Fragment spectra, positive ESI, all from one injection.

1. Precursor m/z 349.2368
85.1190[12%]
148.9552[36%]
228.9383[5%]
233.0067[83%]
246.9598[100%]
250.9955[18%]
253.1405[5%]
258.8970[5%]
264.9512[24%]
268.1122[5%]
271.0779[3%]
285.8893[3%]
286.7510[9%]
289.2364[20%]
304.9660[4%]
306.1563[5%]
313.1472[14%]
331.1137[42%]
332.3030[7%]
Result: Ion formula probably C21H33O4+. A better scan would help confirm this. Some main peaks are unassigned, so the spectrum may be mixed. RT = 54 s

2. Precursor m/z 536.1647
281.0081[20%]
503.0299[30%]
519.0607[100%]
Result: Reads as siloxane background ion. A better scan would help confirm this. Estimated probability 0.93. RT = 80 s

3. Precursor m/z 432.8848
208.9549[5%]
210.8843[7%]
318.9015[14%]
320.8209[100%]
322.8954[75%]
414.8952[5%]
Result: Reads as inorganic or metal-containing ion. Estimated probability 0.65. RT = 73 s

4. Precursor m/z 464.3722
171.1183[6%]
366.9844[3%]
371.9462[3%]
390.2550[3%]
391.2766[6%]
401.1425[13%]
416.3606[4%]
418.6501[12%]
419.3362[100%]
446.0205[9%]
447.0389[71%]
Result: Ion formula probably C28H50NO4+. A better scan would help confirm this. RT = 39 s

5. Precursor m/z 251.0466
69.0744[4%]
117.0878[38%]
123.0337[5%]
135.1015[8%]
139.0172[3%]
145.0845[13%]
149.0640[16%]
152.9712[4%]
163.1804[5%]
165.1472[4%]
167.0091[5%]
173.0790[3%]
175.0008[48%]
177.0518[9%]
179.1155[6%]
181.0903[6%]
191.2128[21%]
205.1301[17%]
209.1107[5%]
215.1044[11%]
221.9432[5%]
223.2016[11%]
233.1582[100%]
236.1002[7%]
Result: Reads as inorganic or metal-containing ion. A better scan would help confirm this. Estimated probability 0.78. RT = 63 s

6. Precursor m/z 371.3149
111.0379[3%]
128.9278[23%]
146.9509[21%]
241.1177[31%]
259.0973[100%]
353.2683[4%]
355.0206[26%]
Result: Ion formula C22H43O4+; adduct and structure open. A better scan would help confirm this. Some main peaks are unassigned, so the spectrum may be mixed. RT = 96 s

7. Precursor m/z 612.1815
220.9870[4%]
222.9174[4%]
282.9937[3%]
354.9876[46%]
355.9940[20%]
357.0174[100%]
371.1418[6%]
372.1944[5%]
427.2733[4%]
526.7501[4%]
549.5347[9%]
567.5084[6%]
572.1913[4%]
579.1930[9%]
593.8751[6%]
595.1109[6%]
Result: Reads as siloxane background ion. A better scan would help confirm this. Estimated probability 0.93. RT = 58 s

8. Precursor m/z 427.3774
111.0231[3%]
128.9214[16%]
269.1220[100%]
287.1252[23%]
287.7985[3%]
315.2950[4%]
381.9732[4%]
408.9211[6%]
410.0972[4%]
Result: Ion formula C26H51O4+; adduct and structure open. A better scan would help confirm this. Some main peaks are unassigned, so the spectrum may be mixed. RT = 99 s

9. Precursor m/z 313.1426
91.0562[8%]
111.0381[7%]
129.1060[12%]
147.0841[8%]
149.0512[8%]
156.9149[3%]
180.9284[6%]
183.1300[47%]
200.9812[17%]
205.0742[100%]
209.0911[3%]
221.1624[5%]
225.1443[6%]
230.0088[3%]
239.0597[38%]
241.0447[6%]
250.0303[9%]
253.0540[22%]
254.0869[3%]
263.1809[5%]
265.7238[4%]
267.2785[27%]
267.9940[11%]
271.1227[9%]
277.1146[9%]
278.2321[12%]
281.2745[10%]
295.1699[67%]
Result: Ion formula probably C19H21O4+. A better scan would help confirm this. Some main peaks are unassigned, so the spectrum may be mixed. RT = 42 s

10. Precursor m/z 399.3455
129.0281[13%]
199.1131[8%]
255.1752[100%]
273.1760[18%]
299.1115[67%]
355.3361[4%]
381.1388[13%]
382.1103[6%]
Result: Ion formula C24H47O4+; adduct and structure open. A better scan would help confirm this. Some main peaks are unassigned, so the spectrum may be mixed. RT = 60 s

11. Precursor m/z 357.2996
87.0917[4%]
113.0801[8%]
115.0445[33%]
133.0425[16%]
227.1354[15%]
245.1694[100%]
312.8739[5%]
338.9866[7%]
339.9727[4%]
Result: Ion formula probably C21H41O4+. A better scan would help confirm this. Some main peaks are unassigned, so the spectrum may be mixed. RT = 79 s

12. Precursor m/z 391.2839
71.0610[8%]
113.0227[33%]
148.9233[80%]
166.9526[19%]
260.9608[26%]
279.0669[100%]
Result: Ion formula probably C24H39O4+. A better scan would help confirm this. Some main peaks are unassigned, so the spectrum may be mixed. RT = 68 s

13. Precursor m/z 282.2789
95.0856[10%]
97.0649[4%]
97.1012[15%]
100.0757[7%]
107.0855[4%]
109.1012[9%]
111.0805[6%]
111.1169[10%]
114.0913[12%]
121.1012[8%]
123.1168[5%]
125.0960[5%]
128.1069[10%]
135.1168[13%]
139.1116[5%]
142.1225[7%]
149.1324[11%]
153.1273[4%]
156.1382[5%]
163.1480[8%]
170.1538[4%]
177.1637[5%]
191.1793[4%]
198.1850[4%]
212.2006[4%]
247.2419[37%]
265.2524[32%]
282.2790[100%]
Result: Tentatively the lipid FA 18:1 amide (C18H35NO, [M+H]+). Estimated probability 0.50. RT = 66 s.
Assigned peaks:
282.2790: C18H36NO+ (precursor)
265.2524: C18H33O+
247.2419: C18H31+
212.2006: C13H26NO+
198.1850: C12H24NO+
170.1538: C10H20NO+
156.1382: C9H18NO+
153.1273: C10H17O+
149.1324: C11H17+
142.1225: C8H16NO+
139.1116: C9H15O+
135.1168: C10H15+
128.1069: C7H14NO+
125.0960: C8H13O+
123.1168: C9H15+
121.1012: C9H13+
114.0913: C6H12NO+
111.1169: C8H15+
111.0805: C7H11O+
109.1012: C8H13+
107.0855: C8H11+
100.0757: C5H10NO+
97.1012: C7H13+
97.0649: C6H9O+
95.0856: C7H11+

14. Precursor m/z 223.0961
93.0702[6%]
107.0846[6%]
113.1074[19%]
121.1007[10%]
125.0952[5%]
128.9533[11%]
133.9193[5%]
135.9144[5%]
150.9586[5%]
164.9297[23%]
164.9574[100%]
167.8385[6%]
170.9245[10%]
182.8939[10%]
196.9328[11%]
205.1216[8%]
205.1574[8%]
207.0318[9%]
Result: Low-mass fragments fit 121.1007 C9H13+, 113.1074 C6H13N2+, 93.0702 C7H9+. RT = 47 s

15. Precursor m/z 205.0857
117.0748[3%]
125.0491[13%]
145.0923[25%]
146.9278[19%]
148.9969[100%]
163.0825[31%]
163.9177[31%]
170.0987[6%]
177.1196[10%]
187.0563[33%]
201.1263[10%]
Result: Reads as inorganic or metal-containing ion. A better scan would help confirm this. Estimated probability 0.78. RT = 62 s

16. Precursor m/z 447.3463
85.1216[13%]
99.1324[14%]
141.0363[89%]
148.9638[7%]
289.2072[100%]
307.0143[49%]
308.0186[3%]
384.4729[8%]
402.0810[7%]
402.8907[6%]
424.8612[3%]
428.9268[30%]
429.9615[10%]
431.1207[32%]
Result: Ion formula probably C28H47O4+. A better scan would help confirm this. Some main peaks are unassigned, so the spectrum may be mixed. RT = 76 s

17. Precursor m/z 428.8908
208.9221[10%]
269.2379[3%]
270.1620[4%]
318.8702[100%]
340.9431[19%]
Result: Ion formula C9H16Cl6O4P+; adduct and structure open. A better scan would help confirm this. Some main peaks are unassigned, so the spectrum may be mixed. RT = 83 s

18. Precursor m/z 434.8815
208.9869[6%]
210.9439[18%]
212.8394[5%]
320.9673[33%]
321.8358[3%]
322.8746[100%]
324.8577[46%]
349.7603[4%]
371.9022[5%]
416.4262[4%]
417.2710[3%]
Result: Reads as inorganic or metal-containing ion. A better scan would help confirm this. Estimated probability 0.78. RT = 51 s

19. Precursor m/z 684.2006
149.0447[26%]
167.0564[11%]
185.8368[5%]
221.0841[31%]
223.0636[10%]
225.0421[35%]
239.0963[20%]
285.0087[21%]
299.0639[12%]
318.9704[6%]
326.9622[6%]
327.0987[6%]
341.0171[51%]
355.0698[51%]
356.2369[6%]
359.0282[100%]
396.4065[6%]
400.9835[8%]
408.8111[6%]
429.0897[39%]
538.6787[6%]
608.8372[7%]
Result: Reads as siloxane background ion. Estimated probability 0.95. RT = 42 s

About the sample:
Organism: Mus musculus
Acquired on: LTQ Orbitrap Velos
Time: 1 days
Treatment: wild-type West Nile virus
Method: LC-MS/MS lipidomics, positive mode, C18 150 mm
Material: brain cortex
Strain: C57BL/6J
Extract: MPLEx chloroform/methanol, lipid phase
Dataset: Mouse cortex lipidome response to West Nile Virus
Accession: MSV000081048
